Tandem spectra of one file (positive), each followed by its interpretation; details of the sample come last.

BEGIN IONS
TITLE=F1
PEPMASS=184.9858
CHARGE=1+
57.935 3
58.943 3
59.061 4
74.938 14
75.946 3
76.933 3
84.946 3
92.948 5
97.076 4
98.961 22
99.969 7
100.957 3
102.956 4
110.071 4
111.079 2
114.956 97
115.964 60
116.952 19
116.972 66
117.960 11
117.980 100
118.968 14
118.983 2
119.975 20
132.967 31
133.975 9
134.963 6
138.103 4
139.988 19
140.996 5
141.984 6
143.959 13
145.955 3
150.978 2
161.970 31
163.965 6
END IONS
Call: Likely inorganic or metal-containing ion. (p = 0.80). RT = 462 s

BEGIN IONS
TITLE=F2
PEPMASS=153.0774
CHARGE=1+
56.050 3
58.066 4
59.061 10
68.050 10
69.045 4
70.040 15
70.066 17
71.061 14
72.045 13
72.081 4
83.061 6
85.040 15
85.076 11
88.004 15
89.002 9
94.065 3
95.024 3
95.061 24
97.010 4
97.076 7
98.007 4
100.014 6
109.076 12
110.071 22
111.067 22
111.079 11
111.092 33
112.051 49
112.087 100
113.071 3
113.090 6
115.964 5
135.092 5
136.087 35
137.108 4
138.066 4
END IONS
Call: Tentative composition C6H9N4O+. (p = 0.85). RT = 463 s.
Annotated peaks: 58.066 = C3H8N+ loss of C3HN3O; 59.061 = C2H7N2+ loss of C4H2N2O; 68.050 = C4H6N+ loss of C2H3N3O; 70.066 = C4H8N+ loss of C2HN3O; 71.061 = C3H7N2+ loss of C3H2N2O; 72.045 = C3H6NO+ loss of C3H3N3; 83.061 = C4H7N2+ loss of C2H2N2O; 85.040 = C3H5N2O+ loss of C3H4N2; 85.076 = C4H9N2+ loss of C2N2O; 95.061 = C5H7N2+ loss of CH2N2O; 97.076 = C5H9N2+ loss of CN2O; 110.071 = C5H8N3+ loss of HNCO; 111.067 = C4H7N4+ loss of C2H2O; 112.051 = C4H6N3O+ loss of C2H3N

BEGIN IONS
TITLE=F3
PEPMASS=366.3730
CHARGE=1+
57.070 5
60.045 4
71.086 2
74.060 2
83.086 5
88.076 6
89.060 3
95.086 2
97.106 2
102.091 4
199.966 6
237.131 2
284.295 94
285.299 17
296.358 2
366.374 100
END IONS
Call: Likely N-cyclohexyloctadecanamide, CCCCCCCCCCCCCCCCCC(=O)NC1CCCCC1 or a close isomer (C24H47NO, [M+H]+). Class: Fatty Acyls. (p = 0.77). RT = 463 s.
Annotated peaks: 57.070 = C4H9+; 60.045 = C2H6NO+; 83.086 = C6H11+; 88.076 = C4H10NO+; 102.091 = C5H12NO+; 284.295 = C18H38NO+ loss of C6H10; 366.374 = C24H48NO+ (precursor)
Chance of each structure for C24H47NO [M+H]+: 77% N-cyclohexyloctadecanamide, CCCCCCCCCCCCCCCCCC(=O)NC1CCCCC1; 23% not listed

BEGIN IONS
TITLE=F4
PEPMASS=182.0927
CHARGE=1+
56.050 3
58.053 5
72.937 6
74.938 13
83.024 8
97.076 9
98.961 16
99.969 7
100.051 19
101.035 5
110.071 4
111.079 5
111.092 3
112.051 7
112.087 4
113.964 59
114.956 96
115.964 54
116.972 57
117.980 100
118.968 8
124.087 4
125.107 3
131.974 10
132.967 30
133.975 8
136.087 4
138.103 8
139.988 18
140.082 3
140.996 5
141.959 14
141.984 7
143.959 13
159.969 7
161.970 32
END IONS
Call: Tentative composition C8H12N3O2+. The call may need more than this one scan. Some main peaks are unassigned, so the spectrum may be mixed. RT = 464 s

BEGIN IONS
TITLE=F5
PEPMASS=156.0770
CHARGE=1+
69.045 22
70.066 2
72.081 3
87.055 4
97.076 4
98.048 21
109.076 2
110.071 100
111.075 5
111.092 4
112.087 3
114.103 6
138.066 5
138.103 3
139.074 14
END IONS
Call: [M+H]+ of C6H9N3O2, probably histidine, NC(Cc1c[nH]cn1)C(=O)O. (p = 0.78). RT = 465 s.
Annotated peaks: 69.045 = C3H5N2+ loss of C3H5NO2; 97.076 = C5H9N2+ loss of CHNO2; 110.071 = C5H8N3+ histidine immonium; 138.066 = C6H8N3O+ loss of H2O; 139.074 = C6H9N3O+•
Chance of each structure for C6H9N3O2 [M+H]+: 78% histidine, NC(Cc1c[nH]cn1)C(=O)O; 22% not listed

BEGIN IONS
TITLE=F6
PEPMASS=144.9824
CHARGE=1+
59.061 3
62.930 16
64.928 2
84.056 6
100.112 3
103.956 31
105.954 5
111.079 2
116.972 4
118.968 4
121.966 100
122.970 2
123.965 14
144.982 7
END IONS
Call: Likely inorganic or metal-containing ion. (p = 0.80). RT = 467 s

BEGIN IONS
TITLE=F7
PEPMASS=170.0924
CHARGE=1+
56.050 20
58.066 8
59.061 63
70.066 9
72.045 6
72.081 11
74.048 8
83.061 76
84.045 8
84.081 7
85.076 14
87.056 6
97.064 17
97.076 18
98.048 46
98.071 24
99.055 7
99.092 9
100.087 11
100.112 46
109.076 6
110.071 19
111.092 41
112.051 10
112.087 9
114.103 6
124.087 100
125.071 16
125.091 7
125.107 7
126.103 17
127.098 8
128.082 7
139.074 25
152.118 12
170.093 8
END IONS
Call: Likely formula C7H11N3O2 ([M+H]+, ion C7H12N3O2+). (p = 0.76). RT = 468 s.
Annotated peaks: 56.050 = C3H6N+; 58.066 = C3H8N+; 59.061 = C2H7N2+; 70.066 = C4H8N+; 72.045 = C3H6NO+ loss of C4H6N2O; 72.081 = C4H10N+ loss of C3H2N2O2; 83.061 = C4H7N2+ loss of C3H5NO2; 84.045 = C4H6NO+ loss of C3H6N2O; 84.081 = C5H10N+ loss of C2H2N2O2; 85.076 = C4H9N2+ loss of C3H3NO2; 87.056 = C3H7N2O+ loss of C4H5NO; 97.076 = C5H9N2+ loss of C2H3NO2; 98.071 = C4H8N3+ loss of C3H4O2; 99.055 = C4H7N2O+ loss of C3H5NO; 99.092 = C5H11N2+ loss of C2HNO2; 100.087 = C4H10N3+ loss of C3H2O2; 109.076 = C6H9N2+ loss of CH3NO2; 110.071 = C5H8N3+ loss of C2H4O2; 111.092 = C6H11N2+ loss of CHNO2; 112.051 = C4H6N3O+ loss of C3H6O; 112.087 = C5H10N3+ loss of C2H2O2; 114.103 = C5H12N3+ loss of C2O2; 124.087 = C6H10N3+ loss of CH2O2; 125.071 = C6H9N2O+ loss of CH3NO; 126.103 = C6H12N3+ loss of CO2; 128.082 = C5H10N3O+ loss of C2H2O; 139.074 = C6H9N3O+•; 170.093 = C7H12N3O2+ (precursor)

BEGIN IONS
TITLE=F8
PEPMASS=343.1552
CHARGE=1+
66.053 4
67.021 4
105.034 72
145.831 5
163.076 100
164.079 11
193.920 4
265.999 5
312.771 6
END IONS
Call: Tentatively Di(propylene glycol) dibenzoate, CC(COCC(C)OC(=O)c1ccccc1)OC(=O)c1ccccc1 (C20H22O5, [M+H]+). Class: Benzene and substituted derivatives. (p = 0.60). RT = 470 s.
Annotated peaks: 105.034 = C7H5O+; 163.076 = C10H11O2+
Chance of each structure for C20H22O5 [M+H]+: 60% Di(propylene glycol) dibenzoate, CC(COCC(C)OC(=O)c1ccccc1)OC(=O)c1ccccc1; 11% 2-(2-benzoyloxypropoxy)propyl benzoate, CC(COC(=O)c1ccccc1)OCC(C)OC(=O)c1ccccc1; 10% 3-(3-benzoyloxypropoxy)propyl benzoate, O=C(OCCCOCCCOC(=O)c1ccccc1)c1ccccc1; 9% 2-(1-benzoyloxypropan-2-yloxy)propyl benzoate, CC(COC(=O)c1ccccc1)OC(C)COC(=O)c1ccccc1; 10% not listed

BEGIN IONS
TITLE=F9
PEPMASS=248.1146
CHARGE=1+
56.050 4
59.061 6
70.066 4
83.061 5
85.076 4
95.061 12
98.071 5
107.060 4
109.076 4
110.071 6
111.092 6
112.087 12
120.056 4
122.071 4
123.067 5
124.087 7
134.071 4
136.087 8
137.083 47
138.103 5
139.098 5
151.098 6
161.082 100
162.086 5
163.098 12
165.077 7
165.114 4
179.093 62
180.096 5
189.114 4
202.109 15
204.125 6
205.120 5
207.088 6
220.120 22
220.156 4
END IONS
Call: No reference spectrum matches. Ranked ion formulas (unconfirmed): C11H14N5O2+, score 0.90. If right, neutral C11H13N5O2, [M+H]+. Assuming C11H14N5O2+: main product ions: 220.120 C10H14N5O+, 207.088 C9H11N4O2+, 204.125 C10H14N5+, 202.109 C10H12N5+, 189.114 C10H13N4+, 179.093 C8H11N4O+, 165.114 C8H13N4+, 165.077 C7H9N4O+, 163.098 C8H11N4+, 161.082 C8H9N4+, 151.098 C7H11N4+, 139.098 C6H11N4+, 138.103 C7H12N3+, 137.083 C6H9N4+, 136.087 C7H10N3+, 134.071 C7H8N3+, 124.087 C6H10N3+, 123.067 C5H7N4+, 122.071 C6H8N3+, 120.056 C6H6N3+, 112.087 C5H10N3+, 111.092 C6H11N2+, 110.071 C5H8N3+, 109.076 C6H9N2+, 107.060 C6H7N2+, 98.071 C4H8N3+, 95.061 C5H7N2+, 85.076 C4H9N2+, 83.061 C4H7N2+, 59.061 C2H7N2+, 56.050 C3H6N+. Neutral losses: CO to 220.120, CH2O2 to 202.109. RT = 471 s

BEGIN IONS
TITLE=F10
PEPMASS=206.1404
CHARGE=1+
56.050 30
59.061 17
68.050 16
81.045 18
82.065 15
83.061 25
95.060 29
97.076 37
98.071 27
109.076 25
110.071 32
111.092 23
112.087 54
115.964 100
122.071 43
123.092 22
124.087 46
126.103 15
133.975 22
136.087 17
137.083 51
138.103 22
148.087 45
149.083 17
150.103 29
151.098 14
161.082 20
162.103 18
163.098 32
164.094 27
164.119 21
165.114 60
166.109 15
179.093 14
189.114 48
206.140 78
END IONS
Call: Tentative composition C10H16N5+. (p = 0.68). RT = 473 s.
Annotated peaks: 56.050 = C3H6N+; 59.061 = C2H7N2+; 68.050 = C4H6N+; 81.045 = C4H5N2+; 82.065 = C5H8N+; 83.061 = C4H7N2+; 95.060 = C5H7N2+; 97.076 = C5H9N2+; 98.071 = C4H8N3+; 109.076 = C6H9N2+ loss of C4H7N3; 110.071 = C5H8N3+ loss of C5H8N2; 111.092 = C6H11N2+ loss of C4H5N3; 112.087 = C5H10N3+ loss of C5H6N2; 122.071 = C6H8N3+ loss of C4H8N2; 123.092 = C7H11N2+ loss of C3H5N3; 124.087 = C6H10N3+ loss of C4H6N2; 126.103 = C6H12N3+ loss of C4H4N2; 136.087 = C7H10N3+ loss of C3H6N2; 137.083 = C6H9N4+ loss of C4H7N; 138.103 = C7H12N3+ loss of C3H4N2; 148.087 = C8H10N3+ loss of C2H6N2; 149.083 = C7H9N4+ loss of C3H7N; 150.103 = C8H12N3+ loss of C2H4N2; 151.098 = C7H11N4+ loss of C3H5N; 161.082 = C8H9N4+ loss of C2H7N; 162.103 = C9H12N3+ loss of CH4N2; 163.098 = C8H11N4+ loss of C2H5N; 164.094 = C7H10N5+ loss of C3H6; 164.119 = C9H14N3+ loss of CH2N2; 165.114 = C8H13N4+ loss of C2H3N; 166.109 = C7H12N5+ loss of C3H4; 189.114 = C10H13N4+ loss of NH3; 206.140 = C10H16N5+ (precursor)

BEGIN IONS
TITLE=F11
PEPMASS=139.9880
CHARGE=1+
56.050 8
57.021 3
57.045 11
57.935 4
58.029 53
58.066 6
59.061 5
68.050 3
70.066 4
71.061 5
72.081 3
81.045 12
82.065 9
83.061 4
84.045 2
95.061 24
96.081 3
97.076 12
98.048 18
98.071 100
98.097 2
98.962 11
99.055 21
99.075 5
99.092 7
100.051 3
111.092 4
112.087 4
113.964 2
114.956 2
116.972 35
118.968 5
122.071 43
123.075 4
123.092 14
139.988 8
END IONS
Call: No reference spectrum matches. No formula scored well. RT = 475 s

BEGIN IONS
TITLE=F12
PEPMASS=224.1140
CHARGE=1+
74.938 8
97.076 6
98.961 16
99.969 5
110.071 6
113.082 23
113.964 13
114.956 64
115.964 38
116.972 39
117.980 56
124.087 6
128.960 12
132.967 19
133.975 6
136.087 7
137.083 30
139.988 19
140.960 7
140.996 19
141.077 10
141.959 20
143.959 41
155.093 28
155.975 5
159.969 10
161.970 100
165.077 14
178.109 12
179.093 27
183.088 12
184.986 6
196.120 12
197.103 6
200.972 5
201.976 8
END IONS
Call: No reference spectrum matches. No formula scored well. Neutral losses: CO to 196.120, CH3NO to 179.093, CH2O2 to 178.109. Low-mass fragments fit 155.093 C6H11N4O+, 141.077 C5H9N4O+, 137.083 C6H9N4+, 136.087 C7H10N3+, 124.087 C6H10N3+, 113.082 C4H9N4+, 110.071 C5H8N3+, 97.076 C5H9N2+. RT = 476 s

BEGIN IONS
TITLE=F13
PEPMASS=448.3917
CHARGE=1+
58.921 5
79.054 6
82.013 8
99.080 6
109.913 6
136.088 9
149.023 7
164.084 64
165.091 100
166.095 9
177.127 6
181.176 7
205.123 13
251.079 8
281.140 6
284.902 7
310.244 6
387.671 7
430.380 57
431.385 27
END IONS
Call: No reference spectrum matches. Ranked ion formulas (unconfirmed): C25H55NO3P+, score 0.20; C27H50N3O2+, score 0.08. Neutral losses: H2O to 430.380. Low-mass fragments fit 165.091 C10H13O2+, 99.080 C6H11O+, 79.054 C6H7+. RT = 476 s

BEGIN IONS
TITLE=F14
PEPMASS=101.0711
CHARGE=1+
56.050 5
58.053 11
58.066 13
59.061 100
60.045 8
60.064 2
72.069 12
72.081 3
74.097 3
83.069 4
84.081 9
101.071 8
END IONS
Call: Likely formula C4H8N2O ([M+H]+, ion C4H9N2O+). (p = 0.82). RT = 479 s.
Annotated peaks: 56.050 = C3H6N+ loss of CH3NO; 58.066 = C3H8N+ loss of HNCO; 59.061 = C2H7N2+ loss of C2H2O; 60.045 = C2H6NO+ loss of C2H3N; 101.071 = C4H9N2O+ (precursor)

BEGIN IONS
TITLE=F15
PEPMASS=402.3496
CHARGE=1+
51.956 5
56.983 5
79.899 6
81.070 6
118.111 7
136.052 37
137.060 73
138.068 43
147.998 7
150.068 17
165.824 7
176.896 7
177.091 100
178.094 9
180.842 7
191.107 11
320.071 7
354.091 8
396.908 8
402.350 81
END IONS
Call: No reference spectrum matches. No formula scored well. Low-mass fragments fit 137.060 C8H9O2+, 81.070 C6H9+. RT = 480 s

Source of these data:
Species: Mus musculus
Instrument: Q Exactive
Material: feces
Method: C18 positive mode DDA Q Exactive
Project: Maternal Infant Mouse Antibiotics
Tags: antibiotics, milk
